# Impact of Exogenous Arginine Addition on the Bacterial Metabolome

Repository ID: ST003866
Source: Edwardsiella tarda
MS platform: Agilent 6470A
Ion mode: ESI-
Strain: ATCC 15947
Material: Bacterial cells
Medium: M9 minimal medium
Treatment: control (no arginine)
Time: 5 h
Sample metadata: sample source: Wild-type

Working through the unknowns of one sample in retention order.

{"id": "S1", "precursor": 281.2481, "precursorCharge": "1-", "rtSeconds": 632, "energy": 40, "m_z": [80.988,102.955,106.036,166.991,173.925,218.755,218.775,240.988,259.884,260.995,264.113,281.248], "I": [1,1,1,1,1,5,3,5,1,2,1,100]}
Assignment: Tentative composition C18H33O2-.

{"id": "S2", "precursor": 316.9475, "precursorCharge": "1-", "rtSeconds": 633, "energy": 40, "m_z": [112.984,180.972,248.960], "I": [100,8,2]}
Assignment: Reads as salt cluster ion (C5HO6F6Na2-). May be an in-source fragment. Estimated probability 0.95.

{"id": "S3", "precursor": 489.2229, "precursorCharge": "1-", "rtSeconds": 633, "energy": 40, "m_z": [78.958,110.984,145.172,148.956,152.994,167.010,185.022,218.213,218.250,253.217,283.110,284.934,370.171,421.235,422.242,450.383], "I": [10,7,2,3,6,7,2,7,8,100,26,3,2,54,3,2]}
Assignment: Ion C21H39NaO9P-, likely [M-H+HCOONa]- of C20H39O7P; structure open. This ion alone may not settle the call. Estimated probability 0.74.

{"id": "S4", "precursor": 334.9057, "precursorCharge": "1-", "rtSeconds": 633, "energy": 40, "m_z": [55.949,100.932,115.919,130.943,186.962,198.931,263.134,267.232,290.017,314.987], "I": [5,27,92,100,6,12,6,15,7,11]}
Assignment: Reads as inorganic or metal-containing ion. Estimated probability 0.80.

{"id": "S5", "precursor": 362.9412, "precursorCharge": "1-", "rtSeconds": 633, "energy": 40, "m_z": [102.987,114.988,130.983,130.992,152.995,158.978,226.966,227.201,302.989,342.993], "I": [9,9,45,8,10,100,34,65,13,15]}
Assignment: Reads as inorganic or metal-containing ion. Estimated probability 0.80.

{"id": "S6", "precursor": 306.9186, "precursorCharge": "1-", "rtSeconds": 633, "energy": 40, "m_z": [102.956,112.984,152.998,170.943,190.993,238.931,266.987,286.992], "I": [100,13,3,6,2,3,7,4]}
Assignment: Reads as inorganic or metal-containing ion. Estimated probability 0.80.

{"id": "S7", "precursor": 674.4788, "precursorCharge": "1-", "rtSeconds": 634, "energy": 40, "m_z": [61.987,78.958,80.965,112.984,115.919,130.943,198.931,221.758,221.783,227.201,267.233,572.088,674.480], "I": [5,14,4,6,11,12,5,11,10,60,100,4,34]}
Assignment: Ion C36H69NO8P-, likely [M-H]- of C36H70NO8P; structure open. Likely class: Glycerophospholipids. This scan alone may not settle the call. Estimated probability 0.92.

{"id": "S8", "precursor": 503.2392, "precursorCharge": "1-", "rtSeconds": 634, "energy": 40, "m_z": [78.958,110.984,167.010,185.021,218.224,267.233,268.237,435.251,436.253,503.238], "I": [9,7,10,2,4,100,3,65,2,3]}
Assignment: Likely the lipid LPA 18:1 (C21H41O7P, [M-H+HCOONa]-). This ion alone may not settle the call. Estimated probability 0.80.

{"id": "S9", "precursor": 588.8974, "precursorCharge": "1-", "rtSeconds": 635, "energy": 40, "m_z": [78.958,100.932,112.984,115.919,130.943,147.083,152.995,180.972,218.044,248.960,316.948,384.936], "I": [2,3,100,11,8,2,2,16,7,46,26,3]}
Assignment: Reads as inorganic or metal-containing ion. Estimated probability 0.80.

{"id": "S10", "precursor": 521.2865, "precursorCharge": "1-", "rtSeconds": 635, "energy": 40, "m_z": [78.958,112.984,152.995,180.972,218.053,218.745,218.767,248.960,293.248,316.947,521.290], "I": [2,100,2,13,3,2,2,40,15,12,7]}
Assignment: Tentative composition C25H46O9P-. Some main peaks are unassigned, so the spectrum may be mixed. The spectrum may be mixed.

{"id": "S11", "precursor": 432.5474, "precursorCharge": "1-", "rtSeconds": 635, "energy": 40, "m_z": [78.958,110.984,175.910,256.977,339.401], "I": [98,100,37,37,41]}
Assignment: Reads as inorganic or metal-containing ion. Estimated probability 0.65.

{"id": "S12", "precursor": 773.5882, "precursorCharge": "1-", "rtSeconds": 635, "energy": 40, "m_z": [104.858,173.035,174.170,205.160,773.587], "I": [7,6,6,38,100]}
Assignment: [M-H]- of C54H78O3; probably Irganox 1330, Cc1c(Cc2cc(C(C)(C)C)c(O)c(C(C)(C)C)c2)c(C)c(Cc2cc(C(C)(C)C)c(O)c(C(C)(C)C)c2)c(C)c1Cc1cc(C(C)(C)C)c(O)c(C(C)(C)C)c1 or a near isomer. Estimated probability 0.72.
Chance of each structure for C54H78O3 [M-H]-: Irganox 1330, Cc1c(Cc2cc(C(C)(C)C)c(O)c(C(C)(C)C)c2)c(C)c(Cc2cc(C(C)(C)C)c(O)c(C(C)(C)C)c2)c(C)c1Cc1cc(C(C)(C)C)c(O)c(C(C)(C)C)c1 38%; Cc1c(Cc2c(C(C)(C)C)cc(O)cc2C(C)(C)C)c(C)c(Cc2c(C(C)(C)C)cc(O)cc2C(C)(C)C)c(C)c1Cc1c(C(C)(C)C)cc(O)cc1C(C)(C)C 5%; Cc1c(Cc2cc(C(C)(C)C)cc(C(C)(C)C)c2O)c(C)c(Cc2cc(C(C)(C)C)cc(C(C)(C)C)c2O)c(C)c1Cc1cc(C(C)(C)C)cc(C(C)(C)C)c1O 4%; not listed 53%

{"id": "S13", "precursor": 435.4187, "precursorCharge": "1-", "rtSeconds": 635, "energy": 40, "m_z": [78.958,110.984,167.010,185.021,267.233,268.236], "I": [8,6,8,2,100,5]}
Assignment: Formula candidates: C29H55O2- 0.71. Top candidate: [M-H]- of C29H56O2. The spectrum may be mixed.

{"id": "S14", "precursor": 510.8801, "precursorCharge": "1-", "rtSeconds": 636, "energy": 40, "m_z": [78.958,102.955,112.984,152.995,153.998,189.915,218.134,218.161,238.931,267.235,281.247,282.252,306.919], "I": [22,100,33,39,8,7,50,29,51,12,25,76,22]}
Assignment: Reads as inorganic or metal-containing ion. Estimated probability 0.80.

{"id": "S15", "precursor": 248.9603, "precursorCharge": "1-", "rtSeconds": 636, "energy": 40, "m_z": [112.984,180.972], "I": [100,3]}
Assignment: Tentative composition C10H2O6P-. May be an in-source fragment. Some main peaks are unassigned, so the spectrum may be mixed.

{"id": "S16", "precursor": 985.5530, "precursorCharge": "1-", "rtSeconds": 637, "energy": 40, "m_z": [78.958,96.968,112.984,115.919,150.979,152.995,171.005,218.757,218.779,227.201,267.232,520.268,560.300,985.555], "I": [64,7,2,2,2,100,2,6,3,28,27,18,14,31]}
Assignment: Ion C46H87N2O16P2-, likely [2M-H]- of C23H44NO8P; structure open. This ion alone may not settle the call. Estimated probability 0.80.

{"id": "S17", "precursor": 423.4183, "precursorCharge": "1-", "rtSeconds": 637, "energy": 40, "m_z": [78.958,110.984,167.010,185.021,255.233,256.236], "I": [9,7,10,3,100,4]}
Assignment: Ion C28H55O2-, likely [M-H]- of C28H56O2; structure open. Likely class: Fatty Acyls. This scan alone may not settle the call. Estimated probability 0.92. The spectrum may be mixed.
Chance of each structure for C28H56O2 [M-H]-: octacosanoate, CCCCCCCCCCCCCCCCCCCCCCCCCCCC(=O)O 13%; 3-hydroxyoctacosanal, CCCCCCCCCCCCCCCCCCCCCCCCCC(O)CC=O 4%; 8-methylnonyl octadecanoate, CCCCCCCCCCCCCCCCCC(=O)OCCCCCCCC(C)C 3%; not listed 80%

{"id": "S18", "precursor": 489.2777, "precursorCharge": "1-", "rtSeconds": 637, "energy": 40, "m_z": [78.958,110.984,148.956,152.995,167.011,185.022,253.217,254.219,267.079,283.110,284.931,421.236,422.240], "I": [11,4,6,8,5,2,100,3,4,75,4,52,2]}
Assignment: Main product ions: 283.110 C14H20O4P-, 253.217 C16H29O2-, 152.995 C3H6O5P-, 78.958 O3P-. Tentative composition C28H42O5P-. Estimated probability 0.67. The spectrum may be mixed.

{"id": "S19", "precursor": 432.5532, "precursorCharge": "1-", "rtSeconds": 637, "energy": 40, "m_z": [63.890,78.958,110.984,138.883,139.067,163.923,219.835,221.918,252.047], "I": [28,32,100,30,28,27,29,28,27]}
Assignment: Reads as inorganic or metal-containing ion. Estimated probability 0.65. The spectrum may be mixed.
